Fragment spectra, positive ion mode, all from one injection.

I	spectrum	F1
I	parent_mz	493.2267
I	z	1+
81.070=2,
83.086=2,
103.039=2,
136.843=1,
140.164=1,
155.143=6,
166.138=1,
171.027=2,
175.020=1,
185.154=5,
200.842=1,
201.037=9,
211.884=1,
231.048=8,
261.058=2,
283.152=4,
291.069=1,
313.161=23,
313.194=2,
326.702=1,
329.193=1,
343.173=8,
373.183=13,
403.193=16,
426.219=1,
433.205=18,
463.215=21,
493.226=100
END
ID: Mass differences fit CH2O to 463.215, C2H4O2 to 433.205. Candidate ion formulas, none certain: C26H37O7S+ (95% of fragment height). It comes off at 5.9 min.

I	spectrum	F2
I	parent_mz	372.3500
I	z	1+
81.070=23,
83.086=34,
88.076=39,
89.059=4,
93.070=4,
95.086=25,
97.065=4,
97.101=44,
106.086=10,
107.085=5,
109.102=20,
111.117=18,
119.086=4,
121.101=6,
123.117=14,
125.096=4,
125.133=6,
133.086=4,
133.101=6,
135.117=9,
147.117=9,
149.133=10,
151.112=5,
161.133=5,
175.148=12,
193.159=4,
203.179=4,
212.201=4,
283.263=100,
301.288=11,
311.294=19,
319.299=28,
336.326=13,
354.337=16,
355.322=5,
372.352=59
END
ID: Unassigned. It comes off at 5.9 min.

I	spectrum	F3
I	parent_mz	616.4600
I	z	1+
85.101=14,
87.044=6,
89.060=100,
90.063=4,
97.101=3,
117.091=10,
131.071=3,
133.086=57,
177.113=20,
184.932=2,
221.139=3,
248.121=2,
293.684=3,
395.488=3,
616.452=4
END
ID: Tentatively CCCCCCCCCCOCCOCCOCCOCCOCCOCCOCCOCCOCCOCCO or a related isomer (C30H62O11, [M+NH4]+). Confidence 0.61. It comes off at 5.9 min.
Candidates for C30H62O11 [M+NH4]+, with the chance of each: CCCCCCCCCCOCCOCCOCCOCCOCCOCCOCCOCCOCCOCCO: 61%; something else: 39%
Peak assignments: m/z 85.101 C6H13+; m/z 87.044 C4H7O2+; m/z 89.060 C4H9O2+; m/z 117.091 C6H13O2+; m/z 133.086 C6H13O3+; m/z 177.113 C8H17O4+

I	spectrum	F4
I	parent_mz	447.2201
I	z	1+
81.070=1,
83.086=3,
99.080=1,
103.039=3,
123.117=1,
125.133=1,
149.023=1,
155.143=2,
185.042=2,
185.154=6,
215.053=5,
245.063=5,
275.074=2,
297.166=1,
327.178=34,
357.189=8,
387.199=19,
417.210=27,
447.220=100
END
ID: Ion C19H36NaO10+, likely [M+Na]+ of C19H36O10; structure open. Another ion of the same compound would help confirm this. Confidence 0.80. It comes off at 5.9 min.
Peak assignments: m/z 83.086 C6H11+; m/z 103.039 C4H7O3+; m/z 155.143 C10H19O+; m/z 185.042 C6H10NaO5+; m/z 185.154 C11H21O2+; m/z 215.053 C7H12NaO6+; m/z 245.063 C8H14NaO7+; m/z 275.074 C9H16NaO8+; m/z 327.178 C15H28NaO6+; m/z 357.189 C16H30NaO7+ (C3H6O3 lost); m/z 387.199 C17H32NaO8+ (C2H4O2 lost); m/z 417.210 C18H34NaO9+ (CH2O lost); m/z 447.220 C19H36NaO10+ (precursor)

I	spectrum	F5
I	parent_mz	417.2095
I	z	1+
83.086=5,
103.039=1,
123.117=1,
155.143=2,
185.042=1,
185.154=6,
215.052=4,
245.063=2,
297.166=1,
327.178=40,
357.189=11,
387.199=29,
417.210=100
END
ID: Ion C18H34NaO9+, likely [M+Na]+ of C18H34O9; structure open. Another ion of the same compound would help confirm this. Confidence 0.89. It comes off at 5.9 min.
Peak assignments: m/z 83.086 C6H11+; m/z 155.143 C10H19O+; m/z 185.154 C11H21O2+; m/z 215.052 C7H12NaO6+; m/z 245.063 C8H14NaO7+; m/z 327.178 C15H28NaO6+ (C3H6O3 lost); m/z 357.189 C16H30NaO7+ (C2H4O2 lost); m/z 387.199 C17H32NaO8+ (CH2O lost); m/z 417.210 C18H34NaO9+ (precursor)

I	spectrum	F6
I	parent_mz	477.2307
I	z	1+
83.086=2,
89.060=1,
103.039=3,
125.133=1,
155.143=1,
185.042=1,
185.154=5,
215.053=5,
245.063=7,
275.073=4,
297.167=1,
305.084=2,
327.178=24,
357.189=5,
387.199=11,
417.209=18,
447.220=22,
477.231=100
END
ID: Ion formula probably C20H38NaO11+. Confidence 0.66. It comes off at 5.9 min.
Peak assignments: m/z 83.086 C6H11+; m/z 89.060 C4H9O2+; m/z 103.039 C4H7O3+; m/z 125.133 C9H17+; m/z 155.143 C10H19O+; m/z 185.042 C6H10NaO5+; m/z 185.154 C11H21O2+; m/z 215.053 C7H12NaO6+; m/z 245.063 C8H14NaO7+; m/z 275.073 C9H16NaO8+; m/z 297.167 C14H26NaO5+; m/z 305.084 C10H18NaO9+; m/z 327.178 C15H28NaO6+; m/z 357.189 C16H30NaO7+; m/z 387.199 C17H32NaO8+ (C3H6O3 lost); m/z 417.209 C18H34NaO9+ (C2H4O2 lost); m/z 447.220 C19H36NaO10+ (CH2O lost); m/z 477.231 C20H38NaO11+ (precursor)

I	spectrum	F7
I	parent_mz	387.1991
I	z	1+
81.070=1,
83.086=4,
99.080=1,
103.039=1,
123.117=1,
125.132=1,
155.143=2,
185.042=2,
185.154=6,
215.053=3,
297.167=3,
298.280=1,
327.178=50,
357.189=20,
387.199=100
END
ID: Ion formula probably C17H32NaO8+. Confidence 0.70. It comes off at 6.0 min.
Peak assignments: m/z 83.086 C6H11+; m/z 155.143 C10H19O+; m/z 185.154 C11H21O2+; m/z 215.053 C7H12NaO6+; m/z 297.167 C14H26NaO5+ (C3H6O3 lost); m/z 327.178 C15H28NaO6+ (C2H4O2 lost); m/z 357.189 C16H30NaO7+ (CH2O lost); m/z 387.199 C17H32NaO8+ (precursor)

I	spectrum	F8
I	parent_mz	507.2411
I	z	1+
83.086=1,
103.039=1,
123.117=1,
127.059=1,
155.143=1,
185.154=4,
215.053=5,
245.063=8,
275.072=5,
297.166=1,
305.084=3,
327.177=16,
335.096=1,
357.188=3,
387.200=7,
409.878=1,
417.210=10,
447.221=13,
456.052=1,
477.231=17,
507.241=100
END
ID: Mass differences fit CH2O to 477.231, C2H4O2 to 447.221, C6H12O6 to 327.177. Candidate ion formulas, none certain: C27H39O7S+ (88% of fragment height). It comes off at 6.0 min.

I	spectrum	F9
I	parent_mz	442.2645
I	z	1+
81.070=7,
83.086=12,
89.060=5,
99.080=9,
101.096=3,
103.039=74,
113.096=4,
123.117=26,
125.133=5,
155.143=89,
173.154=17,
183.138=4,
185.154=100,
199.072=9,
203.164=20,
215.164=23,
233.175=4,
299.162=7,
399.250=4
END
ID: Ion C19H40NO10+, likely [M+NH4]+ of C19H36O10; structure open. Confidence 0.86. It comes off at 6.0 min.
Peak assignments: m/z 81.070 C6H9+; m/z 83.086 C6H11+; m/z 89.060 C4H9O2+; m/z 99.080 C6H11O+; m/z 103.039 C4H7O3+; m/z 123.117 C9H15+; m/z 125.133 C9H17+; m/z 155.143 C10H19O+; m/z 173.154 C10H21O2+; m/z 183.138 C11H19O2+; m/z 185.154 C11H21O2+; m/z 203.164 C11H23O3+; m/z 215.164 C12H23O3+; m/z 233.175 C12H25O4+

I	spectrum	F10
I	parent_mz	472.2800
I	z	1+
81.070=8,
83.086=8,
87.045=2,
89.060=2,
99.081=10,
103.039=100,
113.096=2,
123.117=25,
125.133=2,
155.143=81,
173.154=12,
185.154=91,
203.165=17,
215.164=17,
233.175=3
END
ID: Unassigned. It comes off at 6.0 min.

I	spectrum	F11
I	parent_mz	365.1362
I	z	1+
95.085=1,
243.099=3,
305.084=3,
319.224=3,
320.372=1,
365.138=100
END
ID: Ion formula probably C20H22NaO5+. It comes off at 6.0 min.

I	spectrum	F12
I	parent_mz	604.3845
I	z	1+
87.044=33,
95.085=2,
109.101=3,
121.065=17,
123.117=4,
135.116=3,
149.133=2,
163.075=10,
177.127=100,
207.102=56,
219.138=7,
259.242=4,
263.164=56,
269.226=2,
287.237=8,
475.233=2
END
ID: [M+NH4]+ of C34H50O8, probably Cc1cc(CCC(=O)OCCOCCOCCOC(=O)CCc2cc(C)c(O)c(C(C)(C)C)c2)cc(C(C)(C)C)c1O. Confidence 0.84. It comes off at 6.0 min.
Candidates for C34H50O8 [M+NH4]+, with the chance of each: Cc1cc(CCC(=O)OCCOCCOCCOC(=O)CCc2cc(C)c(O)c(C(C)(C)C)c2)cc(C(C)(C)C)c1O: 84%; something else: 16%
Peak assignments: m/z 87.044 C4H7O2+; m/z 121.065 C8H9O+; m/z 163.075 C10H11O2+; m/z 177.127 C12H17O+ from *Cc1cc(C)c(O)c(C(C)(C)C)c1; m/z 207.102 C12H15O3+; m/z 219.138 C14H19O2+ from *C(=O)CCc1cc(C)c(O)c(C(C)(C)C)c1; m/z 263.164 C16H23O3+ from *CCOC(=O)CCc1cc(C)c(O)c(C(C)(C)C)c1; m/z 287.237 C20H31O+

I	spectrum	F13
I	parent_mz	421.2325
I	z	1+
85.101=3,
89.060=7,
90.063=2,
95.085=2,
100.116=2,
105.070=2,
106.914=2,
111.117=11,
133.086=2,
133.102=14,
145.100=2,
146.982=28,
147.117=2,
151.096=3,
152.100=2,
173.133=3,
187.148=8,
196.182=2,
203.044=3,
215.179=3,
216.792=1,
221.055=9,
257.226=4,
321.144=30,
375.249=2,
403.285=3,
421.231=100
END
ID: [M+Na]+ of C18H39O7P, probably Tri(butoxyethyl)phosphate, CCCCOCCOP(=O)(OCCOCCCC)OCCOCCCC. Confidence 0.80. It comes off at 6.0 min.
Candidates for C18H39O7P [M+Na]+, with the chance of each: Tri(butoxyethyl)phosphate, CCCCOCCOP(=O)(OCCOCCCC)OCCOCCCC: 80%; tris[2-(2-methylpropoxy)ethyl] phosphate, CC(C)COCCOP(=O)(OCCOCC(C)C)OCCOCC(C)C: 4%; tris(6-hydroxyhexyl) phosphate, O=P(OCCCCCCO)(OCCCCCCO)OCCCCCCO: 3%; something else: 13%
Peak assignments: m/z 85.101 C6H13+; m/z 89.060 C4H9O2+; m/z 95.085 C7H11+; m/z 105.070 C8H9+; m/z 111.117 C8H15+; m/z 133.086 C6H13O3+; m/z 133.102 C10H13+; m/z 145.100 C11H13+; m/z 146.982 C2H5NaO4P+; m/z 147.117 C11H15+; m/z 151.096 C6H15O4+; m/z 173.133 C13H17+; m/z 187.148 C14H19+; m/z 203.044 C6H13NaO4P+; m/z 215.179 C16H23+; m/z 221.055 C6H15NaO5P+; m/z 321.144 C12H27NaO6P+; m/z 421.231 C18H39NaO7P+ (precursor)

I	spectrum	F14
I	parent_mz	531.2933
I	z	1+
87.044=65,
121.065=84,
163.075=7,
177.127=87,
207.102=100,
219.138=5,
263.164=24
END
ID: [M+H]+ of C30H42O8, probably Cc1cc(CCC(=O)OCCOCCOCCOC(=O)CCc2cc(C)c(O)c(C(C)(C)C)c2)ccc1O. Likely class: Benzene and substituted derivatives. Confidence 0.72. It comes off at 6.0 min.
Candidates for C30H42O8 [M+H]+, with the chance of each: Cc1cc(CCC(=O)OCCOCCOCCOC(=O)CCc2cc(C)c(O)c(C(C)(C)C)c2)ccc1O: 72%; something else: 28%
Peak assignments: m/z 87.044 C4H7O2+; m/z 121.065 C8H9O+ from *Cc1ccc(O)c(C)c1; m/z 163.075 C10H11O2+ from *C(=O)CCc1ccc(O)c(C)c1; m/z 177.127 C12H17O+ from *Cc1cc(C)c(O)c(C(C)(C)C)c1; m/z 207.102 C12H15O3+ from *CCOC(=O)CCc1ccc(O)c(C)c1; m/z 219.138 C14H19O2+ from *C(=O)CCc1cc(C)c(O)c(C(C)(C)C)c1; m/z 263.164 C16H23O3+ from *CCOC(=O)CCc1cc(C)c(O)c(C(C)(C)C)c1

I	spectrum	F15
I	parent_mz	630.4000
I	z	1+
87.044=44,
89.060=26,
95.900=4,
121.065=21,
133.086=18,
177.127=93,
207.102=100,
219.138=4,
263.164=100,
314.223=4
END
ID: Ion formula probably C36H56NO8+. Confidence 0.63. It comes off at 6.0 min.
Peak assignments: m/z 87.044 C4H7O2+; m/z 121.065 C8H9O+; m/z 177.127 C12H17O+; m/z 207.102 C12H15O3+; m/z 219.138 C14H19O2+; m/z 263.164 C16H23O3+

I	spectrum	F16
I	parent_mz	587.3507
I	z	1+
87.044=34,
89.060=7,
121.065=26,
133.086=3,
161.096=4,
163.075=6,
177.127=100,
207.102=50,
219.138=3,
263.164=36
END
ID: Candidate ion formulas, none certain: C41H47O3+ (100% of fragment height); C34H52O6P+ (100% of fragment height). It comes off at 6.1 min.

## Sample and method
MS platform: Q Exactive
Run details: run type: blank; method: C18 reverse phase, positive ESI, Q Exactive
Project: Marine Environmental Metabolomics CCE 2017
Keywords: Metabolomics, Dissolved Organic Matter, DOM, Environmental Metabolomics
